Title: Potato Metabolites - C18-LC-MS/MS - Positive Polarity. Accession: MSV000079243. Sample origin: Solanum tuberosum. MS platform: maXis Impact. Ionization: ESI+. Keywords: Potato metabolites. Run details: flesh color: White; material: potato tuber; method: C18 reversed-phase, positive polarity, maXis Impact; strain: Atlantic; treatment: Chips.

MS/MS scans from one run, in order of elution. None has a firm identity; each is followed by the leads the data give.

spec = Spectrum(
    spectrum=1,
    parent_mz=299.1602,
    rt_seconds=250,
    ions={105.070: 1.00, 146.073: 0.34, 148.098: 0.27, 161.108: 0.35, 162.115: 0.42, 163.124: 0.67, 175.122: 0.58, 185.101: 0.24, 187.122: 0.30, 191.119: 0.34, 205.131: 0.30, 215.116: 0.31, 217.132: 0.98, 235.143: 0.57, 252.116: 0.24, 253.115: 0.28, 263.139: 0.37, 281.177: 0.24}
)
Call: Ion formula probably C14H23N2O5+. Confidence 0.55.
Assigned peaks: m/z 263.139 C14H19N2O3+ loss of 2 H2O; m/z 235.143 C13H19N2O2+ loss of CH2O2 + H2O; m/z 217.132 C13H17N2O+ loss of CH6O4; m/z 191.119 C11H15N2O+; m/z 187.122 C12H15N2+; m/z 175.122 C11H15N2+; m/z 162.115 C10H14N2+•; m/z 161.108 C10H13N2+; m/z 146.073 C10H10O+•; m/z 105.070 C8H9+

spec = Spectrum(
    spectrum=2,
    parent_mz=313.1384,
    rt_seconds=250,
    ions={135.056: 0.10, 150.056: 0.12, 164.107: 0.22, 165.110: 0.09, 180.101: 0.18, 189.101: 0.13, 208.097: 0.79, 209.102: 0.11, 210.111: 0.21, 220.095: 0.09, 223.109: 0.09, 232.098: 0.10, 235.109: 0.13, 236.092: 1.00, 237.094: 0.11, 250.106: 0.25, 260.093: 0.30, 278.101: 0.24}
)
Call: C14H21N2O6+; most likely C14H20N2O6 as [M+H]+. No structure assigned. Confidence 0.74.
Assigned peaks: m/z 278.101 C14H16NO5+ loss of H2O + NH3; m/z 260.093 C14H14NO4+ loss of 2 H2O + NH3; m/z 250.106 C13H16NO4+ loss of CH5NO2; m/z 236.092 C12H14NO4+ loss of C2H7NO2; m/z 235.109 C12H15N2O3+ loss of C2H6O3; m/z 232.098 C13H14NO3+ loss of CH7NO3; m/z 220.095 C12H14NO3+ loss of C2H7NO3; m/z 210.111 C11H16NO3+; m/z 208.097 C11H14NO3+; m/z 189.101 C11H13N2O+; m/z 180.101 C10H14NO2+; m/z 164.107 C10H14NO+; m/z 135.056 C7H7N2O+

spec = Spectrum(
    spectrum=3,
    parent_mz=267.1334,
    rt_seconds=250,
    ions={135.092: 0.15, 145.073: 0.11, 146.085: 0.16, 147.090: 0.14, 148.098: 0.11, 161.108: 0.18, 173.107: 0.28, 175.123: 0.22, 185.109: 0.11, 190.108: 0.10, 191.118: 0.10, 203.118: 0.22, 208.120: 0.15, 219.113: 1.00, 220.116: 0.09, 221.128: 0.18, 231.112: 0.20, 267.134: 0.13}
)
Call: C13H19N2O4+; most likely C13H18N2O4 as [M+H]+. No structure assigned. Likely class: Diazines. Confidence 0.81.
Assigned peaks: m/z 267.134 C13H19N2O4+ (precursor); m/z 231.112 C13H15N2O2+ loss of 2 H2O; m/z 221.128 C12H17N2O2+ loss of CH2O2; m/z 219.113 C12H15N2O2+ loss of CH4O2; m/z 208.120 C11H16N2O2+•; m/z 203.118 C12H15N2O+ loss of CH2O2 + H2O; m/z 191.118 C11H15N2O+ loss of C2H4O3; m/z 190.108 C8H16NO4+ loss of C5H3N; m/z 175.123 C11H15N2+ loss of C2H4O4; m/z 173.107 C11H13N2+ loss of C2H6O4; m/z 161.108 C10H13N2+; m/z 148.098 C9H12N2+•; m/z 135.092 C8H11N2+

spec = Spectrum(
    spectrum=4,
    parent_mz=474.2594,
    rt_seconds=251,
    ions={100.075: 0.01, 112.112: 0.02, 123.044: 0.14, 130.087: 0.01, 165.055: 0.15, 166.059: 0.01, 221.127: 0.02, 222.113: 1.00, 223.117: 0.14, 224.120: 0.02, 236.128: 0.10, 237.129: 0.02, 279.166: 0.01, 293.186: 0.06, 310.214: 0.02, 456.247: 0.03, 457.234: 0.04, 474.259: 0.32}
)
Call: Likely Di-dihydrocaffeoyl spermidine, O=C(CCc1ccc(O)c(O)c1)NCCCCNCCCNC(=O)CCc1ccc(O)c(O)c1 (C25H35N3O6, [M+H]+). Confidence 0.80.
Candidates for C25H35N3O6 [M+H]+, with the chance of each: Di-dihydrocaffeoyl spermidine, O=C(CCc1ccc(O)c(O)c1)NCCCCNCCCNC(=O)CCc1ccc(O)c(O)c1 0.80; NCCCCN(CCCNC(=O)CCc1ccc(O)c(O)c1)C(=O)CCc1ccc(O)c(O)c1 0.06; NCCCNCCCCN(C(=O)CCc1ccc(O)c(O)c1)C(=O)CCc1ccc(O)c(O)c1 0.03; NCCCN(CCCCNC(=O)CCc1ccc(O)c(O)c1)C(=O)CCc1ccc(O)c(O)c1 0.03; not listed 0.08
Assigned peaks: m/z 474.259 C25H36N3O6+ (precursor); m/z 457.234 C25H33N2O6+ loss of NH3; m/z 293.186 C16H25N2O3+; m/z 236.128 C13H18NO3+; m/z 222.113 C12H16NO3+; m/z 165.055 C9H9O3+; m/z 123.044 C7H7O2+

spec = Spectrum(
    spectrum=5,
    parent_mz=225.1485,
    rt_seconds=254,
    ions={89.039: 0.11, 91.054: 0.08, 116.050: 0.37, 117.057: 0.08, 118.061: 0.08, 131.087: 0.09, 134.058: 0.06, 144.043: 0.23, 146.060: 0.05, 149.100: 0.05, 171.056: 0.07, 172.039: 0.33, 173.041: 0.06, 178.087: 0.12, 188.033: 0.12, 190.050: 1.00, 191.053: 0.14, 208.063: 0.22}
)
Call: Ion formula probably C13H21O3+. The call may need more than this one scan. Some main peaks are unassigned, so the spectrum may be mixed.

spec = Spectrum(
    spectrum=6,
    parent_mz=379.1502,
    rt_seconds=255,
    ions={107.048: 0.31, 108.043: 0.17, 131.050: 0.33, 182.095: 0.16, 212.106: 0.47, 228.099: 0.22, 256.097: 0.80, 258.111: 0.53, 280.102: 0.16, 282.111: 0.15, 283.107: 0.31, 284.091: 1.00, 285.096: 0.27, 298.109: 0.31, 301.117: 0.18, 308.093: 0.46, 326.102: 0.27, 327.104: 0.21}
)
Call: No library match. Formula candidates: C18H23N2O7+ 0.46.

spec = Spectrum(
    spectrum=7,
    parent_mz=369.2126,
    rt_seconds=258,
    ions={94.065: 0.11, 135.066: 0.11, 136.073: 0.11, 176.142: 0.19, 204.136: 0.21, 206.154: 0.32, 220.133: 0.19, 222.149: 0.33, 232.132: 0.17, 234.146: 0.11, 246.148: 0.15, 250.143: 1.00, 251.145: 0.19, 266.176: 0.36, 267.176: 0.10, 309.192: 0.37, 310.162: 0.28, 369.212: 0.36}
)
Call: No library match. No formula scored well. Mass differences fit C2H4O2 to 309.192. By mass alone: 94.065 C6H8N+.

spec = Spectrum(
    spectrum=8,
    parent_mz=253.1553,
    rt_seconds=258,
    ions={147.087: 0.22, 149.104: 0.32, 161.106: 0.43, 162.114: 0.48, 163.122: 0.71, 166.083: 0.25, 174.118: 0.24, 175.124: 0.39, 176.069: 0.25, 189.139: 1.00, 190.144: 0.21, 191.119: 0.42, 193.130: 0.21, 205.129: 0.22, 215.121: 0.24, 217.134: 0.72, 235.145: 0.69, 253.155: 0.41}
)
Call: Ion formula probably C13H21N2O3+. Confidence 0.58.
Assigned peaks: m/z 253.155 C13H21N2O3+ (precursor); m/z 235.145 C13H19N2O2+ loss of H2O; m/z 217.134 C13H17N2O+ loss of 2 H2O; m/z 191.119 C11H15N2O+ loss of C2H6O2; m/z 189.139 C12H17N2+ loss of CH2O2 + H2O; m/z 175.124 C11H15N2+ loss of C2H6O3; m/z 163.122 C10H15N2+ loss of C3H6O3; m/z 162.114 C10H14N2+•; m/z 161.106 C10H13N2+ loss of C3H8O3

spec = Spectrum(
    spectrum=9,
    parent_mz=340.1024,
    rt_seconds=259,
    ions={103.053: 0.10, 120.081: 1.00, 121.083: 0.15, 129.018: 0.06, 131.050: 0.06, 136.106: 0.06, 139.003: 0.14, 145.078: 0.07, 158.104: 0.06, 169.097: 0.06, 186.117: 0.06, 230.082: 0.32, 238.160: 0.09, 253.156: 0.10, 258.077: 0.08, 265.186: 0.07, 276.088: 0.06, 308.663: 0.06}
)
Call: Ion formula probably C15H18NO8+. Likely class: Carboxylic acids and derivatives. Confidence 0.85.
Assigned peaks: m/z 276.088 C14H14NO5+ loss of CH2O2 + H2O; m/z 258.077 C14H12NO4+ loss of CH6O4; m/z 230.082 C13H12NO3+; m/z 131.050 C9H7O+; m/z 129.018 C5H5O4+; m/z 120.081 C8H10N+; m/z 103.053 C8H7+

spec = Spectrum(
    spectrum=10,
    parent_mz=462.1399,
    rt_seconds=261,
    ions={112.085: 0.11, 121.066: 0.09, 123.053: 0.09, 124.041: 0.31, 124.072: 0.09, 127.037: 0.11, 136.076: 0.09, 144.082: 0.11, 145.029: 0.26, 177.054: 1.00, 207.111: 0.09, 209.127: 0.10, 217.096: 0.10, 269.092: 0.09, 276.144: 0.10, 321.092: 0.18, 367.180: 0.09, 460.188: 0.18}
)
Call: Ion formula C22H24NO10+; adduct and structure open. Likely class: Cinnamic acids and derivatives. A better scan would help confirm this. Confidence 0.94.
Assigned peaks: m/z 177.054 C10H9O3+; m/z 145.029 C9H5O2+; m/z 136.076 C8H10NO+

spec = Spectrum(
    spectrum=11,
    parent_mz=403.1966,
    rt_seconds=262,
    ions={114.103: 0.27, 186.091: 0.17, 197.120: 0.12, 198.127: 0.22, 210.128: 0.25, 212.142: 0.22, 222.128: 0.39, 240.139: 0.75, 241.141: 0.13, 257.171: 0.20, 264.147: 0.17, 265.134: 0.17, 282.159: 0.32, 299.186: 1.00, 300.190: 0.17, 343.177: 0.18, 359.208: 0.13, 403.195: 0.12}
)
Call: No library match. Formula candidates: C20H27N4O5+ 0.19. Mass differences fit CO2 to 359.208, C2H4O2 to 343.177.

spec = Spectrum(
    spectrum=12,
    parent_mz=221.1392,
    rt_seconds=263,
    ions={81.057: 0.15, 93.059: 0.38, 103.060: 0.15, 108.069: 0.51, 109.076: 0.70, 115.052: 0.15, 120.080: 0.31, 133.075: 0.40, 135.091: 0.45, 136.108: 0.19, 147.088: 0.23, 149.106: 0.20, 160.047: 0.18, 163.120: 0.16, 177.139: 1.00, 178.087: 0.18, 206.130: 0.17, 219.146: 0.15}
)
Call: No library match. Formula candidates: C11H17N4O+ 0.16. By mass alone: 135.091 C8H11N2+, 109.076 C6H9N2+.

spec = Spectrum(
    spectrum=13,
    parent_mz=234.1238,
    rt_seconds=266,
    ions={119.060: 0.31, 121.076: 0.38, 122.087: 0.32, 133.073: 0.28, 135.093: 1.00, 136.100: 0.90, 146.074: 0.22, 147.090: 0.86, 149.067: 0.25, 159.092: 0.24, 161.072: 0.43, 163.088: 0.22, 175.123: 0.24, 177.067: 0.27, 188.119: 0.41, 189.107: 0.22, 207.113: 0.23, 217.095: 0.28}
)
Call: C12H16N3O2+; most likely C12H15N3O2 as [M+H]+. No structure assigned. Confidence 0.76.
Assigned peaks: m/z 207.113 C11H15N2O2+ loss of HCN; m/z 188.119 C11H14N3+ loss of CH2O2; m/z 175.123 C11H15N2+ loss of CHNO2; m/z 159.092 C10H11N2+ loss of C2H5NO2; m/z 136.100 C8H12N2+•; m/z 135.093 C8H11N2+ loss of C4H5NO2; m/z 121.076 C7H9N2+; m/z 119.060 C7H7N2+

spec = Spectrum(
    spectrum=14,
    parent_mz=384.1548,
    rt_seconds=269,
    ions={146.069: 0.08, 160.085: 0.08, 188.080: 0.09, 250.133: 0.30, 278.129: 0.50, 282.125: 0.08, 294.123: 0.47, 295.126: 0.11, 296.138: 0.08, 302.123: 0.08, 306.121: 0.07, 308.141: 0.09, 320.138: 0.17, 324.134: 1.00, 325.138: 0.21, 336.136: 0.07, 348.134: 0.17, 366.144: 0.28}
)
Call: Ion formula probably C20H22N3O5+. Confidence 0.59.
Assigned peaks: m/z 366.144 C20H20N3O4+ loss of H2O; m/z 348.134 C20H18N3O3+ loss of 2 H2O; m/z 336.136 C19H18N3O3+ loss of CH4O2; m/z 324.134 C18H18N3O3+ loss of C2H4O2; m/z 320.138 C19H18N3O2+ loss of CH2O2 + H2O; m/z 296.138 C17H18N3O2+ loss of C3H4O3; m/z 294.123 C17H16N3O2+ loss of C3H6O3; m/z 278.129 C17H16N3O+; m/z 250.133 C16H16N3+; m/z 188.080 C10H10N3O+

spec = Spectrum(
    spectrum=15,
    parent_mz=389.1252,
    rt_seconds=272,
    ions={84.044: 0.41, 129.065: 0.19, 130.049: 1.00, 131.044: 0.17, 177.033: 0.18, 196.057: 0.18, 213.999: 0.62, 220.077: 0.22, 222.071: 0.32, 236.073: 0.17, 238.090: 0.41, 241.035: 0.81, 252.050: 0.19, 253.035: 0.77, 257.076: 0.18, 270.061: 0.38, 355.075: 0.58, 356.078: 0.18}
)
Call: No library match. No formula scored well. By mass alone: 130.049 C5H8NO3+, 84.044 C4H6NO+. Often a marker: 84.044 (glutamate or glutamine fragment); isomers are possible.

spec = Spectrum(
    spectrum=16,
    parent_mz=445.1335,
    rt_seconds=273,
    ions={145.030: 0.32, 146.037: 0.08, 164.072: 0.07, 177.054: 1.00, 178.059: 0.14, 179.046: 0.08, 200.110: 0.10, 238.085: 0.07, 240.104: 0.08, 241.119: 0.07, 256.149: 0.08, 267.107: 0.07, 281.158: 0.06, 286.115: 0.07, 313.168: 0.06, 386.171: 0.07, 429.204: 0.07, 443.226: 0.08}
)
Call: C19H25O12+; most likely C19H24O12 as [M+H]+. No structure assigned. A better scan would help confirm this. Confidence 0.91.
Assigned peaks: m/z 267.107 C10H19O8+; m/z 177.054 C10H9O3+

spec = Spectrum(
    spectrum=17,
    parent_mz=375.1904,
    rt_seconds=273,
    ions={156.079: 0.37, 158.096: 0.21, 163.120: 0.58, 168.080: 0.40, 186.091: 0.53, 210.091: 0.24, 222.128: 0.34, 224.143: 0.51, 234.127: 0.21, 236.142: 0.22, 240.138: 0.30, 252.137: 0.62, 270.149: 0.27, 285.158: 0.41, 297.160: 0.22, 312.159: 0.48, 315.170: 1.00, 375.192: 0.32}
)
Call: C20H27N2O5+; most likely C20H26N2O5 as [M+H]+. No structure assigned. Confidence 0.84.
Assigned peaks: m/z 375.192 C20H27N2O5+ (precursor); m/z 315.170 C18H23N2O3+ loss of C2H4O2; m/z 312.159 C19H22NO3+ loss of CH5NO2; m/z 297.160 C18H21N2O2+ loss of C2H6O3; m/z 285.158 C17H21N2O2+ loss of C3H6O3; m/z 270.149 C17H20NO2+; m/z 252.137 C17H18NO+; m/z 240.138 C16H18NO+; m/z 236.142 C17H18N+; m/z 234.127 C17H16N+; m/z 224.143 C16H18N+; m/z 222.128 C16H16N+; m/z 210.091 C14H12NO+; m/z 186.091 C12H12NO+; m/z 168.080 C12H10N+; m/z 158.096 C11H12N+

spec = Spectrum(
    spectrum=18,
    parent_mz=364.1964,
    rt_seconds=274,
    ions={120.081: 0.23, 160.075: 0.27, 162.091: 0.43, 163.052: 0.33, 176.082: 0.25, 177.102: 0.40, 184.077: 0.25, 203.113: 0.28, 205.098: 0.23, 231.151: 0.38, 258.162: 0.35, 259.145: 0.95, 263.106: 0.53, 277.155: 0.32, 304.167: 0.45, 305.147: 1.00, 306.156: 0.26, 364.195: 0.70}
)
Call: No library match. No formula scored well. By mass alone: 120.081 C8H10N+. Often a marker: 120.081 (phenylalanine immonium); isomers are possible.

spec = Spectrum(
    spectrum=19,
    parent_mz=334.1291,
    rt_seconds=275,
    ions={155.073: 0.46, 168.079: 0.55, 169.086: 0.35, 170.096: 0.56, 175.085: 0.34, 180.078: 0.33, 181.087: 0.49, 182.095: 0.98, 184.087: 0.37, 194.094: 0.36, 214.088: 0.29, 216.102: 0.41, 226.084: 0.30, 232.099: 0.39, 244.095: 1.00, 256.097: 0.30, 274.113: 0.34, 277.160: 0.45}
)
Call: C17H20NO6+; most likely C17H19NO6 as [M+H]+. No structure assigned. Confidence 0.72.
Assigned peaks: m/z 256.097 C15H14NO3+ loss of C2H6O3; m/z 226.084 C11H14O5+•; m/z 216.102 C13H14NO2+; m/z 214.088 C13H12NO2+; m/z 194.094 C11H14O3+•; m/z 184.087 C13H12O+•; m/z 182.095 C10H14O3+•; m/z 181.087 C10H13O3+; m/z 180.078 C10H12O3+•; m/z 170.096 C12H12N+; m/z 169.086 C9H13O3+; m/z 168.079 C9H12O3+•; m/z 155.073 C11H9N+•

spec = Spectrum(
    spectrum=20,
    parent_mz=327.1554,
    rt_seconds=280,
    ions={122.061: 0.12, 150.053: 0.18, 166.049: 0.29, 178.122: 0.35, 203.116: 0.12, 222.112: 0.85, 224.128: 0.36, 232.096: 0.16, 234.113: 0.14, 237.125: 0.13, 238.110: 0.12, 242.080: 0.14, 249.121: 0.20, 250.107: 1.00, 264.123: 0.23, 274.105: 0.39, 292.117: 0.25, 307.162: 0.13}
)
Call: C15H23N2O6+; most likely C15H22N2O6 as [M+H]+. No structure assigned. Confidence 0.74.
Assigned peaks: m/z 292.117 C15H18NO5+ loss of H2O + NH3; m/z 264.123 C14H18NO4+ loss of CH5NO2; m/z 250.107 C13H16NO4+ loss of C2H7NO2; m/z 242.080 C14H12NO3+ loss of CH11NO3; m/z 238.110 C15H14N2O+•; m/z 234.113 C13H16NO3+ loss of C2H7NO3; m/z 232.096 C13H14NO3+ loss of C2H9NO3; m/z 224.128 C12H18NO3+; m/z 222.112 C12H16NO3+; m/z 178.122 C11H16NO+; m/z 166.049 C8H8NO3+; m/z 122.061 C7H8NO+

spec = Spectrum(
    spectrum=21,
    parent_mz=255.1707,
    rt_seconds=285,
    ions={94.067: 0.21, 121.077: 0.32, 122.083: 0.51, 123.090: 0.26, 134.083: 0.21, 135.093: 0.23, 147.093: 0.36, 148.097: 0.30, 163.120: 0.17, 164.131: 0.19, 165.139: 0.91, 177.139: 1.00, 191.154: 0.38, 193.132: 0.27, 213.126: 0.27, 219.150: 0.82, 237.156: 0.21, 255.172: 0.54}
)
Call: C13H23N2O3+; most likely C13H22N2O3 as [M+H]+. No structure assigned. Confidence 0.78.
Assigned peaks: m/z 255.172 C13H23N2O3+ (precursor); m/z 219.150 C13H19N2O+ loss of 2 H2O; m/z 193.132 C11H17N2O+ loss of C2H6O2; m/z 191.154 C12H19N2+ loss of CH2O2 + H2O; m/z 177.139 C11H17N2+ loss of C2H6O3; m/z 165.139 C10H17N2+ loss of C3H6O3; m/z 164.131 C10H16N2+•; m/z 148.097 C6H14NO3+; m/z 134.083 C8H10N2+•; m/z 122.083 C7H10N2+•; m/z 121.077 C7H9N2+

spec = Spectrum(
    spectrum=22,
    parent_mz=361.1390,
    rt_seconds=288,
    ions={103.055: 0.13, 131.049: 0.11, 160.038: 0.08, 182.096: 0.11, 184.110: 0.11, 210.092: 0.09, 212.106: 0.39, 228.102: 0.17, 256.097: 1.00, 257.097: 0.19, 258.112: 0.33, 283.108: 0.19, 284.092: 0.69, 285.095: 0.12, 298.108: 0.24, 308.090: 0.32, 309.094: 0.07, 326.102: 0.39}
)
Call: C18H21N2O6+; most likely C18H20N2O6 as [M+H]+. No structure assigned. Confidence 0.87.
Assigned peaks: m/z 326.102 C18H16NO5+ loss of H2O + NH3; m/z 308.090 C18H14NO4+ loss of 2 H2O + NH3; m/z 298.108 C17H16NO4+ loss of CH5NO2; m/z 284.092 C16H14NO4+ loss of C2H7NO2; m/z 283.108 C16H15N2O3+ loss of C2H6O3; m/z 258.112 C15H16NO3+; m/z 256.097 C15H14NO3+; m/z 228.102 C14H14NO2+; m/z 212.106 C14H14NO+; m/z 210.092 C14H12NO+; m/z 182.096 C13H12N+; m/z 131.049 C9H7O+; m/z 103.055 C8H7+

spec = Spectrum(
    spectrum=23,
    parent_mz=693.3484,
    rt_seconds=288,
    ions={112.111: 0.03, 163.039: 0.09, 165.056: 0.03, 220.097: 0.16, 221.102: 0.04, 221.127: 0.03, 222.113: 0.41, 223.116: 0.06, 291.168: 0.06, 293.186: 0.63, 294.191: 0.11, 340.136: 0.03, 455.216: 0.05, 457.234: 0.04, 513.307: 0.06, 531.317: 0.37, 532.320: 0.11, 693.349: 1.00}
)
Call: Likely O=C(C=Cc1ccc(O)c(O)c1)NCCCN(CCCCNCCCNC(=O)CCc1ccc(O)c(O)c1)C(=O)CCc1ccc(O)c(O)c1 (C37H48N4O9, [M+H]+). Confidence 0.73.
Candidates for C37H48N4O9 [M+H]+, with the chance of each: O=C(C=Cc1ccc(O)c(O)c1)NCCCN(CCCCNCCCNC(=O)CCc1ccc(O)c(O)c1)C(=O)CCc1ccc(O)c(O)c1 0.73; not listed 0.27
Assigned peaks: m/z 693.349 C37H49N4O9+ (precursor); m/z 531.317 C28H43N4O6+; m/z 293.186 C16H25N2O3+; m/z 222.113 C12H16NO3+; m/z 221.127 C12H17N2O2+; m/z 220.097 C12H14NO3+; m/z 163.039 C9H7O3+ caffeoyl acylium

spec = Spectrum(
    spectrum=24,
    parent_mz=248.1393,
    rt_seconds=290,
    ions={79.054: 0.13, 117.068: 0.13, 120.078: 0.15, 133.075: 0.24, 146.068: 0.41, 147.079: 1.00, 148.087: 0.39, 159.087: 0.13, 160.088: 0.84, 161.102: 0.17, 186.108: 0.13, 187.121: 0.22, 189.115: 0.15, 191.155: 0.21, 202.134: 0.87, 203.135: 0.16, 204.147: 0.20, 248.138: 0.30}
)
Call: C13H18N3O2+; most likely C13H17N3O2 as [M+H]+. No structure assigned. Confidence 0.83.
Assigned peaks: m/z 248.138 C13H18N3O2+ (precursor); m/z 202.134 C12H16N3+ loss of CH2O2; m/z 189.115 C12H15NO+•; m/z 148.087 C8H10N3+; m/z 133.075 C8H9N2+; m/z 120.078 C3H10N3O2+; m/z 79.054 C6H7+

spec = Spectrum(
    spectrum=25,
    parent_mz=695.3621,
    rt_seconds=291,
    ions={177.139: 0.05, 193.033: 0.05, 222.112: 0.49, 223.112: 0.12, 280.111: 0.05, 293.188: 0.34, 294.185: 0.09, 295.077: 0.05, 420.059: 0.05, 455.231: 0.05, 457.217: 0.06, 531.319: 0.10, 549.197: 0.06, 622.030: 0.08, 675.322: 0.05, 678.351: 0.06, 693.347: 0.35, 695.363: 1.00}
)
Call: Ion formula probably C37H51N4O9+. A better scan would help confirm this. Confidence 0.66.
Candidates for C37H50N4O9 [M+H]+, with the chance of each: O=C(CCc1ccc(O)c(O)c1)NCCCNCCCCN(CCCNC(=O)CCc1ccc(O)c(O)c1)C(=O)CCc1ccc(O)c(O)c1 (in silico) 0.07; NCCCN(CCCCN(CCCNC(=O)CCc1ccc(O)c(O)c1)C(=O)CCc1ccc(O)c(O)c1)C(=O)CCc1ccc(O)c(O)c1 0.05; not listed 0.88
Assigned peaks: m/z 695.363 C37H51N4O9+ (precursor); m/z 549.197 C30H31NO9+•; m/z 457.217 C21H33N2O9+; m/z 294.185 C20H24NO+; m/z 280.111 C21H14N+; m/z 222.112 C12H16NO3+; m/z 177.139 C11H17N2+
